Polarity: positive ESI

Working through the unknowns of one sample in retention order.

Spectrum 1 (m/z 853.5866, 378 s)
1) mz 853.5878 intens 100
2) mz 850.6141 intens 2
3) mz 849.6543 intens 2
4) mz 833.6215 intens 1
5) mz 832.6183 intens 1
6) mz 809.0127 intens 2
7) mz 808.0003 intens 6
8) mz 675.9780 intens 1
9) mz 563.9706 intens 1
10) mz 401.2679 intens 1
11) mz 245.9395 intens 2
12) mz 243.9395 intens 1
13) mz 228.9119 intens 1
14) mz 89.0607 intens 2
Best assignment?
No formula scored well. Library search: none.

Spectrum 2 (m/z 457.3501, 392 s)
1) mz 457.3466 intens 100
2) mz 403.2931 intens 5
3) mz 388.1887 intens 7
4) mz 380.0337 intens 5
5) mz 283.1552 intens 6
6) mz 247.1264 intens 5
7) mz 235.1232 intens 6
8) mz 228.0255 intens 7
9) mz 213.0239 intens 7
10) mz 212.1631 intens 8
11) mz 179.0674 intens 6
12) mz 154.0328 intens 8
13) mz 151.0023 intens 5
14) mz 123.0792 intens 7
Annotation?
Tentative composition C24H50NaO6+. Another ion of the same compound would help confirm this.

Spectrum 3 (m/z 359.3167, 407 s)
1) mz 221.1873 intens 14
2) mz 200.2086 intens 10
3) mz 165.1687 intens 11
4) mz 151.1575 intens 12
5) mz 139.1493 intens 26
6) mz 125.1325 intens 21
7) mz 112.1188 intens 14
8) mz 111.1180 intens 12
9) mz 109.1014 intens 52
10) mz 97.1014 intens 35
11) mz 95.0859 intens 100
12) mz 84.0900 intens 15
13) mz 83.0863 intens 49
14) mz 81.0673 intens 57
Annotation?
By mass alone: 125.1325 C9H17+, 97.1014 C7H13+. No formula scored well. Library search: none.

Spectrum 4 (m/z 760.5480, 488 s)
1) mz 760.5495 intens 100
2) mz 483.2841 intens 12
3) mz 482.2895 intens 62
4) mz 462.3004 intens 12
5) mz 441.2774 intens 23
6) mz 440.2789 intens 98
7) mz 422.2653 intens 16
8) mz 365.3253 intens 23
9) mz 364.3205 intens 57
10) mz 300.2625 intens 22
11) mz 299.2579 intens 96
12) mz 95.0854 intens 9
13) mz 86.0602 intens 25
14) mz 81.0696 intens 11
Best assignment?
By mass alone: 95.0854 C7H11+, 86.0602 C4H8NO+, 81.0696 C6H9+. No formula scored well. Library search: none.
